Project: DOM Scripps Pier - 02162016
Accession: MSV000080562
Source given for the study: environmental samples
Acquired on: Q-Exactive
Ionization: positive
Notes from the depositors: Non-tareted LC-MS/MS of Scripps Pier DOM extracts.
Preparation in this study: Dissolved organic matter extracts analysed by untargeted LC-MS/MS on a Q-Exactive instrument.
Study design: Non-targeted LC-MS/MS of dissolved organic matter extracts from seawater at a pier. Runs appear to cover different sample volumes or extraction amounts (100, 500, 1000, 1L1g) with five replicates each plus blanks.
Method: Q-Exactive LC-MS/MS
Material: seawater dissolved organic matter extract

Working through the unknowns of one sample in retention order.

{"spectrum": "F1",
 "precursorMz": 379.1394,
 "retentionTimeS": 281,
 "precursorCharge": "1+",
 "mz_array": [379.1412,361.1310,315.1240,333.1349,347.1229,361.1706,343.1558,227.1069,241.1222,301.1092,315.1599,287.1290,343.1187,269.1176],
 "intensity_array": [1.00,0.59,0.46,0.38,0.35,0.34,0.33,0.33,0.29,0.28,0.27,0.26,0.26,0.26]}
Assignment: The ion is C19H23O8+.

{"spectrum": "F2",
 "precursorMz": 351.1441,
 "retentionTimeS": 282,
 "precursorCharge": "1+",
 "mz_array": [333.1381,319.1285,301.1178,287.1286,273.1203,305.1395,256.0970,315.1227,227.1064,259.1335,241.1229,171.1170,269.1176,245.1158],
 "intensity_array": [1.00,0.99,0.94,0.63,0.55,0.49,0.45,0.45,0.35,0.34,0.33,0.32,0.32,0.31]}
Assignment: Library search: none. No formula scored well. Losses from the precursor: 2 H2O to 315.1227, CH2O2 to 305.1395, CH2O2 + H2O to 287.1286. Low-mass fragments fit 171.1170 C13H15+.

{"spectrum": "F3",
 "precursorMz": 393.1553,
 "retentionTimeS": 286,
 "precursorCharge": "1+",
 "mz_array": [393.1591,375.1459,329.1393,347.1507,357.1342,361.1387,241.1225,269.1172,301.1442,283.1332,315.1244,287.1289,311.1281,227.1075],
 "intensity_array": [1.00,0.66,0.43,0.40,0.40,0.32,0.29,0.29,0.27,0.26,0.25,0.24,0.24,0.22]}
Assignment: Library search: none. Ranked ion formulas (unconfirmed): C21H21N4O4+ (86% of fragment height). Losses from the precursor: H2O to 375.1459, 2 H2O to 357.1342, CH2O2 to 347.1507, CH2O2 + H2O to 329.1393.

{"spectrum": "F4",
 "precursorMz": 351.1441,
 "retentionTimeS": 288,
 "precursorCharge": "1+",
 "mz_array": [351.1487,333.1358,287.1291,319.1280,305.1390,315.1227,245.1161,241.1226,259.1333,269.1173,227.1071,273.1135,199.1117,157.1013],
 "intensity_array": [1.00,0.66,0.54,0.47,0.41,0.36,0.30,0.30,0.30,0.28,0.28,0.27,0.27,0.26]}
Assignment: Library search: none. No formula scored well. Losses from the precursor: 2 H2O to 315.1227, CH2O2 to 305.1390, CH2O2 + H2O to 287.1291. Low-mass fragments fit 157.1013 C12H13+.

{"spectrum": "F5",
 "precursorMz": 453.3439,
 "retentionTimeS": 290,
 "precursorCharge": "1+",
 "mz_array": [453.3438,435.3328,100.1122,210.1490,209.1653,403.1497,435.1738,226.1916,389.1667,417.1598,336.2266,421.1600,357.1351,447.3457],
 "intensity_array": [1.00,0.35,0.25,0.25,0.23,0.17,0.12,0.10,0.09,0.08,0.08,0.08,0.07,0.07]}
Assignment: Ion formula probably C24H45N4O4+.

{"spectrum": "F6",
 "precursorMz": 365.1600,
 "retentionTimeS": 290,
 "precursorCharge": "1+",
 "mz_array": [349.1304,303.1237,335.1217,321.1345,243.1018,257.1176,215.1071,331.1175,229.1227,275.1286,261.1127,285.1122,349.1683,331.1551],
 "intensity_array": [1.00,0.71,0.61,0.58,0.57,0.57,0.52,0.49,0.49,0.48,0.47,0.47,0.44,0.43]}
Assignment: Fragment formulas: 321.1345 C17H21O6+, 303.1237 C17H19O5+, 243.1018 C15H15O3+. C19H25O7+; most likely C19H24O7 as [M+H]+. No structure assigned.

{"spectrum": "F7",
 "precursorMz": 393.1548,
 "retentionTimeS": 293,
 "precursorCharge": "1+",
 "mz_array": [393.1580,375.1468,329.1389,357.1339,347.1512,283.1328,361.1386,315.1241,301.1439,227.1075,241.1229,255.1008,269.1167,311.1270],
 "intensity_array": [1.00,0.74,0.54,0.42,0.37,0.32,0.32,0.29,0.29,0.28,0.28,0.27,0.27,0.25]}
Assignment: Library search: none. No formula scored well. Losses from the precursor: 2 H2O to 357.1339, CH2O2 + H2O to 329.1389.

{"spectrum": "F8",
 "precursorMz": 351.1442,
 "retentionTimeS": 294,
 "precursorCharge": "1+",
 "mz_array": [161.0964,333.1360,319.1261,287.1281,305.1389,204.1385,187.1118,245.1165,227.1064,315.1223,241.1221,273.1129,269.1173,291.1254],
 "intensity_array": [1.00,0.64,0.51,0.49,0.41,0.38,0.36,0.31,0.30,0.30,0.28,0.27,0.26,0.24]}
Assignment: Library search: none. No formula scored well. Losses from the precursor: 2 H2O to 315.1223, CH2O2 to 305.1389, CH2O2 + H2O to 287.1281.

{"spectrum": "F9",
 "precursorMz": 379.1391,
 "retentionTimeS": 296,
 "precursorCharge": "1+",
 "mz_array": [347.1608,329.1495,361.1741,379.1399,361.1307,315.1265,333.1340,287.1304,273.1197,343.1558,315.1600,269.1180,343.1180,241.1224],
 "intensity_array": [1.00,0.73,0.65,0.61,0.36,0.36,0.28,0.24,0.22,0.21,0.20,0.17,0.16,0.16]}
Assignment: The ion is C19H23O8+. This scan alone may not settle the call.

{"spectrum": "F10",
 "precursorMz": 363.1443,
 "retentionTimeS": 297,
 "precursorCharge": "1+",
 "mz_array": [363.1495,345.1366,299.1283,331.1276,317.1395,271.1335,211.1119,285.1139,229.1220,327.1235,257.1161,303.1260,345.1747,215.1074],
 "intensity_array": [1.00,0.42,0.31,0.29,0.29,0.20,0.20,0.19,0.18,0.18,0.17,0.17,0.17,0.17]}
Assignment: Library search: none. No formula scored well. Losses from the precursor: 2 H2O to 327.1235, CH2O2 to 317.1395, CH2O2 + H2O to 299.1283.

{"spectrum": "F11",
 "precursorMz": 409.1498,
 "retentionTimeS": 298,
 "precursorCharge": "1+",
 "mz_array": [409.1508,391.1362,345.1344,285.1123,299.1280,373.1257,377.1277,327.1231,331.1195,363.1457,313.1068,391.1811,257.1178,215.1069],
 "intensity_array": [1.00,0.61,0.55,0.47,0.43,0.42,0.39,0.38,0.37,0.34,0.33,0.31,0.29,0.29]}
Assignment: C20H25O9+; most likely C20H24O9 as [M+H]+. No structure assigned.

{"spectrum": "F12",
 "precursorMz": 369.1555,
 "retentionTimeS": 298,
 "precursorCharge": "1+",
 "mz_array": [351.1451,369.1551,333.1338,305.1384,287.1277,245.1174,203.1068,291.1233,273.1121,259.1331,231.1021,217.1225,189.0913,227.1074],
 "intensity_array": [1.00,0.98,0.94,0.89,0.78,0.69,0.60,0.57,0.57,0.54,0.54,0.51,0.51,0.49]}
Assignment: C18H25O8+; most likely C18H24O8 as [M+H]+. No structure assigned.

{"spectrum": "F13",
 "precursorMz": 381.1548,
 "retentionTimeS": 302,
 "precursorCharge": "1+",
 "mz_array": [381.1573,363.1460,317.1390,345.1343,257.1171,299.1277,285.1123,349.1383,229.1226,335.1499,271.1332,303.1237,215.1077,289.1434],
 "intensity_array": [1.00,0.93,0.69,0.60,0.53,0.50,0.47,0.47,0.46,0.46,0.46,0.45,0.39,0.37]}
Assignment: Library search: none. No formula scored well. Losses from the precursor: 2 H2O to 345.1343, CH2O2 to 335.1499, CH2O2 + H2O to 317.1390.

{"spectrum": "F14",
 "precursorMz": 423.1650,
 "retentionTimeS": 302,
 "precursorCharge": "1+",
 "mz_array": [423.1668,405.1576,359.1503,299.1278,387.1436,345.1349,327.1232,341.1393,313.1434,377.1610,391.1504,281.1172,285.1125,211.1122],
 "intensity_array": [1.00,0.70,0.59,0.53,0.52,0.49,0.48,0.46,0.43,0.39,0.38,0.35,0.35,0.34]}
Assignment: Fragments: 387.1436 C21H23O7+, 359.1503 C20H23O6+, 345.1349 C19H21O6+, 299.1278 C18H19O4+. C21H27O9+; most likely C21H26O9 as [M+H]+. No structure assigned.

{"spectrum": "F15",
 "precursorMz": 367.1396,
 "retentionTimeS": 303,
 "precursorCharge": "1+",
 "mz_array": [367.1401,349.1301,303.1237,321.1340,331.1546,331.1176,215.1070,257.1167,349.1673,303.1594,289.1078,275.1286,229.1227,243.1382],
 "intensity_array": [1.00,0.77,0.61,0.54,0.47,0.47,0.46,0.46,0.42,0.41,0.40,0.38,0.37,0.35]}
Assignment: C18H23O8+; most likely C18H22O8 as [M+H]+. No structure assigned.

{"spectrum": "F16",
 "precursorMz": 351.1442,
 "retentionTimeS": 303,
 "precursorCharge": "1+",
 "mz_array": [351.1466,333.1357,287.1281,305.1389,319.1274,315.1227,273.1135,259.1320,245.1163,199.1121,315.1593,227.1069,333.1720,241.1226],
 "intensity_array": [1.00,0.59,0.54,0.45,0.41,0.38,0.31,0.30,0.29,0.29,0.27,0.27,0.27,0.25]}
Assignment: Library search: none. No formula scored well. Losses from the precursor: 2 H2O to 315.1227, CH2O2 to 305.1389, CH2O2 + H2O to 287.1281.

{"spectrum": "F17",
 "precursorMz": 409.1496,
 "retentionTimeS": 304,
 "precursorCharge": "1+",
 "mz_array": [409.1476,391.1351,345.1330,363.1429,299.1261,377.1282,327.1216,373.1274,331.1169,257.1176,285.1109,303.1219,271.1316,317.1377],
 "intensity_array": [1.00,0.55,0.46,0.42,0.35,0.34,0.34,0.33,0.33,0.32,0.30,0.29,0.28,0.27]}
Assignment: The ion is C20H25O9+.

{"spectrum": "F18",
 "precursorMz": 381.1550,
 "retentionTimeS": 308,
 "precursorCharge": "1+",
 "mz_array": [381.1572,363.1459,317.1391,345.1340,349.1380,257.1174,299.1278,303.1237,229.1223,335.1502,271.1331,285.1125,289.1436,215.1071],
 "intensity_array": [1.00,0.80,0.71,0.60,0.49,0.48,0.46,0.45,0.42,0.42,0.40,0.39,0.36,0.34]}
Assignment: Fragments: 345.1340 C19H21O6+, 317.1391 C18H21O5+, 303.1237 C17H19O5+, 299.1278 C18H19O4+, 257.1174 C16H17O3+, 229.1223 C15H17O2+. C19H25O8+; most likely C19H24O8 as [M+H]+. No structure assigned.

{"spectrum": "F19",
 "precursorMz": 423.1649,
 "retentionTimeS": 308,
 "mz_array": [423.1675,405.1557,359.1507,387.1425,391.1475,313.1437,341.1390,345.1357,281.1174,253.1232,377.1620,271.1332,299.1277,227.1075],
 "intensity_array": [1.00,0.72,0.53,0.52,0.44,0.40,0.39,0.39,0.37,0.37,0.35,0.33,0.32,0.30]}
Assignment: Fragments: 405.1557 C21H25O8+, 359.1507 C20H23O6+, 341.1390 C20H21O5+, 313.1437 C19H21O4+. C21H27O9+; most likely C21H26O9 as [M+H]+. No structure assigned.

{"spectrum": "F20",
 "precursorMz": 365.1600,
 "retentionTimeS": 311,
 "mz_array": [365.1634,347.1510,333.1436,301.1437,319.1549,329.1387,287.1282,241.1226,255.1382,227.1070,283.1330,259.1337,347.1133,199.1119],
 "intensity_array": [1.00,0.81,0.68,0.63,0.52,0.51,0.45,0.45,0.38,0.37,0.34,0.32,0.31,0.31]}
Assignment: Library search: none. No formula scored well. Losses from the precursor: 2 H2O to 329.1387, CH2O2 to 319.1549, CH2O2 + H2O to 301.1437.

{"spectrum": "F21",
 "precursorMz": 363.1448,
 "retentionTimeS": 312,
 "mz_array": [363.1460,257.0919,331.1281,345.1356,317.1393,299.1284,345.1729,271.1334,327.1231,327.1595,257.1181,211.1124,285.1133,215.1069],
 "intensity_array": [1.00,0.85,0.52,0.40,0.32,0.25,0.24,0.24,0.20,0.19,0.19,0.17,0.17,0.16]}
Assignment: The ion is C19H23O7+. May be an in-source fragment.

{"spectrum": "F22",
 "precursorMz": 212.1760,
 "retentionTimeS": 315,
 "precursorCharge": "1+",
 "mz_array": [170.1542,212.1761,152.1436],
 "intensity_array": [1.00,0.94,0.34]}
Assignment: C11H22N3O+; most likely C11H21N3O as [M+H]+. No structure assigned.
Ranked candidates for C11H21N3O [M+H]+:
- 6-epi-monanchorin, CCCCCC1OC2CCC1NC(=N)N2 (0.10)
- other (0.90)

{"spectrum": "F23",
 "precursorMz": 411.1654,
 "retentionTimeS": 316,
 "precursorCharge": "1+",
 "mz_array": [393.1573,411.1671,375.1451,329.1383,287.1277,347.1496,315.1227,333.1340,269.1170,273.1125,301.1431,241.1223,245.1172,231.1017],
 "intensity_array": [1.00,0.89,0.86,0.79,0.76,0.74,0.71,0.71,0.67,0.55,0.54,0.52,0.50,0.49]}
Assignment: C20H27O9+; most likely C20H26O9 as [M+H]+. No structure assigned.

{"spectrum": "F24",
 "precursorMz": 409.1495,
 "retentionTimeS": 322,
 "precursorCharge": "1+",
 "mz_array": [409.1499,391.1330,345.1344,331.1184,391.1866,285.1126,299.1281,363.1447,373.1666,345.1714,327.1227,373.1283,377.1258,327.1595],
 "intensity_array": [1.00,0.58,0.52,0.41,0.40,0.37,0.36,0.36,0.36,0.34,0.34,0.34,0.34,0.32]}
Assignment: Peaks explained: 345.1344 C19H21O6+, 331.1184 C18H19O6+, 299.1281 C18H19O4+, 285.1126 C17H17O4+. C20H25O9+; most likely C20H24O9 as [M+H]+. No structure assigned.

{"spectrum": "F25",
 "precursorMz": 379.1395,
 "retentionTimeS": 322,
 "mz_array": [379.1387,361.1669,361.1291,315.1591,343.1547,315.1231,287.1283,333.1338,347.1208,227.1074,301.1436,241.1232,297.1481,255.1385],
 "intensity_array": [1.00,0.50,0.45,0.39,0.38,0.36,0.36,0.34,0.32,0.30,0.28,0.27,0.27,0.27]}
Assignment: The ion is C19H23O8+.

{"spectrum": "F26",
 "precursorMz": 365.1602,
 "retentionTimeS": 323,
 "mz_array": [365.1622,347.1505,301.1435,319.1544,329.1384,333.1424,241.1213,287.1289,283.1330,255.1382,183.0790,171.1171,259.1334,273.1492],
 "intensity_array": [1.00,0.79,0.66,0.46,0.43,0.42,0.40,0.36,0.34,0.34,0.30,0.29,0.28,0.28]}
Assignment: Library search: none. Ranked ion formulas (unconfirmed): C19H25O7+ (80% of fragment height). The first would be C19H24O7 as [M+H]+. Losses from the precursor: H2O to 347.1505, 2 H2O to 329.1384, CH2O2 to 319.1544, CH2O2 + H2O to 301.1435. Low-mass fragments fit 171.1171 C13H15+.

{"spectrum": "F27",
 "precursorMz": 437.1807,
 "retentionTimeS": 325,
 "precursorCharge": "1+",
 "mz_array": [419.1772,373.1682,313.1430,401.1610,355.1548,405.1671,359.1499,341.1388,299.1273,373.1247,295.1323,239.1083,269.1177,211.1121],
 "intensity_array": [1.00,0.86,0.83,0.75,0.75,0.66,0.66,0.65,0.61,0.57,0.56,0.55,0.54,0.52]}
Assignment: C22H29O9+; most likely C22H28O9 as [M+H]+. No structure assigned. This scan alone may not settle the call.

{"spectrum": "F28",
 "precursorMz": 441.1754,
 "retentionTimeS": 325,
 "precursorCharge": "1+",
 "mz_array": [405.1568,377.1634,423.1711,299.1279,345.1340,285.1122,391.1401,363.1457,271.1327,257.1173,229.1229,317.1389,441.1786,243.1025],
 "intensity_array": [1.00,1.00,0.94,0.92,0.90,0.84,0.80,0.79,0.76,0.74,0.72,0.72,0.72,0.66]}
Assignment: C21H29O10+; most likely C21H28O10 as [M+H]+. No structure assigned.

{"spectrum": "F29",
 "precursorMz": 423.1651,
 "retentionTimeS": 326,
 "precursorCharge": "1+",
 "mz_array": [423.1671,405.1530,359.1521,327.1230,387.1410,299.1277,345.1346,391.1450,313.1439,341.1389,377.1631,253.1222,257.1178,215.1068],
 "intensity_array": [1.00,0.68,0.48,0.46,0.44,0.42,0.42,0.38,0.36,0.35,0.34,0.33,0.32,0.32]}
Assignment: C21H27O9+; most likely C21H26O9 as [M+H]+. No structure assigned.
